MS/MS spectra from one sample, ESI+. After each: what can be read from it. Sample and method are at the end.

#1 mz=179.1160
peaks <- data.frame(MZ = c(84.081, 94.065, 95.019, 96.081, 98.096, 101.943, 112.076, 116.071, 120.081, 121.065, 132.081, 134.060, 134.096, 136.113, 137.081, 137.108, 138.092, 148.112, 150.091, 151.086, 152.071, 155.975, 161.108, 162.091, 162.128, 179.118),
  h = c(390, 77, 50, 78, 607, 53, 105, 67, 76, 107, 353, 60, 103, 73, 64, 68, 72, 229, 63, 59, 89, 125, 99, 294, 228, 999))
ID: Tentative composition C10H15N2O+. Estimated probability 0.80. tR 508 s.
Peak formulas, by exact mass: 84.081 C5H10N+; 94.065 C6H8N+; 96.081 C6H10N+; 98.096 C6H12N+; 112.076 C6H10NO+; 120.081 C8H10N+; 121.065 C8H9O+; 132.081 C9H10N+; 134.060 C8H8NO+; 134.096 C9H12N+; 136.113 C9H14N+; 137.108 C8H13N2+; 138.092 C8H12NO+; 150.091 C9H12NO+; 151.086 C8H11N2O+; 162.091 C10H12NO+; 179.118 precursor

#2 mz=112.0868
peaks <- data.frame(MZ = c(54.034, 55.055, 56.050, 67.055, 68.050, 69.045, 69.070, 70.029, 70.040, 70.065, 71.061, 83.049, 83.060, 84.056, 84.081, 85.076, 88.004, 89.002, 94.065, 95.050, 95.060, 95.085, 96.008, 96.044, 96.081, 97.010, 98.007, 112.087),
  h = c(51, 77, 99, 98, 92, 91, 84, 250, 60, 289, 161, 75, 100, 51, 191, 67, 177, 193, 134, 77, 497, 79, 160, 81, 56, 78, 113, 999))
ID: The ion is C5H10N3+. tR 502 s.

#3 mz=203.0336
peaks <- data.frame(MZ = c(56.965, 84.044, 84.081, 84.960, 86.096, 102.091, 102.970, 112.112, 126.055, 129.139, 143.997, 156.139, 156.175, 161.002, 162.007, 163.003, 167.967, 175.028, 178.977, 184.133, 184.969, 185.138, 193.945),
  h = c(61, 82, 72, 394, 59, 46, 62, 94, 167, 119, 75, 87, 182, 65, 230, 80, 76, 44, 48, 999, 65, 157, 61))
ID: Likely calcium adduct ion: CaC5H11N2O4+. Estimated probability 0.55. tR 204 s.

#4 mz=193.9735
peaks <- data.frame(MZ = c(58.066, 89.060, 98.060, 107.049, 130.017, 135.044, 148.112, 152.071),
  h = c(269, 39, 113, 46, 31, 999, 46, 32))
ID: Formula: undetermined. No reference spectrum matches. tR 448 s.

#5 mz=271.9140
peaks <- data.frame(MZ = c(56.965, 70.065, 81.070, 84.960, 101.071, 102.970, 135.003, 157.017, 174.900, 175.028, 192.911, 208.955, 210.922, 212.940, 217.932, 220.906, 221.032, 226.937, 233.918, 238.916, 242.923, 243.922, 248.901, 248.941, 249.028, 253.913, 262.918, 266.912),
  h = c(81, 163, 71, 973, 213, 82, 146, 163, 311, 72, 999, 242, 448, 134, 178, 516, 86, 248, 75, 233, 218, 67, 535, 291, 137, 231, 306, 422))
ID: Reads as inorganic or metal-containing ion. Estimated probability 0.65. tR 260 s.

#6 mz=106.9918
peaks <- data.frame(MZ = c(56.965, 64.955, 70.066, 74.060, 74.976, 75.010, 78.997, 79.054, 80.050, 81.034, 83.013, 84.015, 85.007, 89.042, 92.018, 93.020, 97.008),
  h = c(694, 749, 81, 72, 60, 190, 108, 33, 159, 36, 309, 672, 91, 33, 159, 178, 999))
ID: Likely calcium adduct ion: CaC3H3N2+. Estimated probability 0.55. tR 237 s.

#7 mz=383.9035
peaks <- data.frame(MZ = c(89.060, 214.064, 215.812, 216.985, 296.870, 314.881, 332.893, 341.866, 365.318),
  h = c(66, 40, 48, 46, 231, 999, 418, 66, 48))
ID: Reads as inorganic or metal-containing ion. Estimated probability 0.80. tR 194 s.

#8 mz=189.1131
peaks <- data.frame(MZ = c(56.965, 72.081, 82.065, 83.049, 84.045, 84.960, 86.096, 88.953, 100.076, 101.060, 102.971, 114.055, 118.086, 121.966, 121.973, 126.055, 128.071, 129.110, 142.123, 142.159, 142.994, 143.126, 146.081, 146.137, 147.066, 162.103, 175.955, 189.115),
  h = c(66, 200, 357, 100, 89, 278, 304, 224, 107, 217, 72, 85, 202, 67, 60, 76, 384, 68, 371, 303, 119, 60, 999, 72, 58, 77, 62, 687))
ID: Tentative composition C10H13N4+. This ion alone may not settle the call. tR 439 s.

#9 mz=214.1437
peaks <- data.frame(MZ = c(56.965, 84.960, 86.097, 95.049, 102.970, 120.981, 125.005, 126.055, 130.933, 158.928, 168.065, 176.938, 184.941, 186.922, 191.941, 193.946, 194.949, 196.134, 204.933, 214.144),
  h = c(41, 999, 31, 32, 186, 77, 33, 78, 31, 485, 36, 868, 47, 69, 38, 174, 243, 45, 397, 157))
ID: The ion is C11H20NO3+. A better scan would help confirm this. Some main peaks are unassigned, so the spectrum may be mixed. tR 215 s.

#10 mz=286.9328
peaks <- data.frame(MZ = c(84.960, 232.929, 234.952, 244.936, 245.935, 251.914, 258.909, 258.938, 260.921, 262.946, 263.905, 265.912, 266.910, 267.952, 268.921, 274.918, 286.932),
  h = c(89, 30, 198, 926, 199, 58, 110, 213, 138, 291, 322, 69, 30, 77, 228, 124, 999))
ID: Reads as inorganic or metal-containing ion. Estimated probability 0.80. tR 109 s.

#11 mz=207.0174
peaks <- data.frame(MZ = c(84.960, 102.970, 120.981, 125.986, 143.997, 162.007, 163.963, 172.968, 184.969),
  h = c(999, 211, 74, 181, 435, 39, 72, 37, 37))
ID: Reads as inorganic or metal-containing ion. Estimated probability 0.80. tR 420 s.

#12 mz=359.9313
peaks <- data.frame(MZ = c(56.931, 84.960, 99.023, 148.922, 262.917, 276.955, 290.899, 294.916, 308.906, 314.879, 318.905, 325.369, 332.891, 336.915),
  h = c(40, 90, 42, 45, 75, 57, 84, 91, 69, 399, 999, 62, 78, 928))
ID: Reads as inorganic or metal-containing ion. Estimated probability 0.80. tR 144 s.

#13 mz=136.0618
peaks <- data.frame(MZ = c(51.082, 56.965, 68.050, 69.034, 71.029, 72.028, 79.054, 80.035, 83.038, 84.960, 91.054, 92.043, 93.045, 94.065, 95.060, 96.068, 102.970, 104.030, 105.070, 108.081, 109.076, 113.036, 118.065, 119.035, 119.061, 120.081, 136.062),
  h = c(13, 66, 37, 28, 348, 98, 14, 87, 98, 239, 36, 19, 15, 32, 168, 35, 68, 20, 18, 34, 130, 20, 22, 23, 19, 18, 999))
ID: Tentative composition C5H6N5+. The call may need more than this one scan. tR 401 s.

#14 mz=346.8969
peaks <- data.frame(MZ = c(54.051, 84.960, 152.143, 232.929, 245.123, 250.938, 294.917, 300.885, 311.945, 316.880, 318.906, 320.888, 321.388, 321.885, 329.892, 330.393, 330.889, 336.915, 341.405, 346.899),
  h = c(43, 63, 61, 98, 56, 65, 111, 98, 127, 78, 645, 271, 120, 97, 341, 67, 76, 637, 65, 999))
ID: Reads as inorganic or metal-containing ion. Estimated probability 0.80. tR 45 s.

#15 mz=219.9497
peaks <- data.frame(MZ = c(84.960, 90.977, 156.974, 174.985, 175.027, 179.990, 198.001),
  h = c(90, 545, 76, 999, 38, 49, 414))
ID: Reads as inorganic or metal-containing ion. Estimated probability 0.80. tR 261 s.

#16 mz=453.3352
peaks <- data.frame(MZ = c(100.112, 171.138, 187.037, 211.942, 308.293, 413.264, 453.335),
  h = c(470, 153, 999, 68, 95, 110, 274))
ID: Fragments with one fitting formula: 171.138 C10H19O2+, 100.112 C6H14N+. Formula: undetermined. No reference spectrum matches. tR 500 s.

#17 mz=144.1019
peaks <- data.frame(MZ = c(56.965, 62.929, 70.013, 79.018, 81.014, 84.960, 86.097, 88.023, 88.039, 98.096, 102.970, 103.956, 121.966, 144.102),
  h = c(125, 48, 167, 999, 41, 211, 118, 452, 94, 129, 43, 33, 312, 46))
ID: The ion is C7H14NO2+. Some main peaks are unassigned, so the spectrum may be mixed. tR 422 s.

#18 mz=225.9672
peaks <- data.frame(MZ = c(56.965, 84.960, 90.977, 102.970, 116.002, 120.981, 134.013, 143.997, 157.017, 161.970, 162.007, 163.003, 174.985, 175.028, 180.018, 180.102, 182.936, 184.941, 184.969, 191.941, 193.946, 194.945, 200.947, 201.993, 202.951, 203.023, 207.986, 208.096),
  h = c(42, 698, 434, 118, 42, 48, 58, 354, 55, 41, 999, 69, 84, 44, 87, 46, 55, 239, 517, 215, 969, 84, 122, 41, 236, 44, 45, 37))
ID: Reads as inorganic or metal-containing ion. Estimated probability 0.80. tR 308 s.

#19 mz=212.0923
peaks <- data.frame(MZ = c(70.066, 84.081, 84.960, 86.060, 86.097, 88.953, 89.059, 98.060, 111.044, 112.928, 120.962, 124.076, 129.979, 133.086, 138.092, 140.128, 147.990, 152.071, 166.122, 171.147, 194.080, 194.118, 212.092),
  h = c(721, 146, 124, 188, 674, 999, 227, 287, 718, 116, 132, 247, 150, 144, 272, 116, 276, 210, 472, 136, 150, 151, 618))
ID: Precursor loses C2H4O2 to 152.071, C2H2O3 to 138.092. Fragments with one fitting formula: 152.071 C8H10NO2+, 138.092 C8H12NO+, 111.044 C6H7O2+, 98.060 C5H8NO+, 89.059 C4H9O2+, 86.097 C5H12N+, 86.060 C4H8NO+, 84.081 C5H10N+, 70.066 C4H8N+. Formula: undetermined. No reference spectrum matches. tR 466 s.

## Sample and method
Mass spectrometer: Q Exactive
Study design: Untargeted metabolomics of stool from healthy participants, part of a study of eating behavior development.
Method: C18 RP-UHPLC, Q Exactive, positive mode
Run type: blank
Study: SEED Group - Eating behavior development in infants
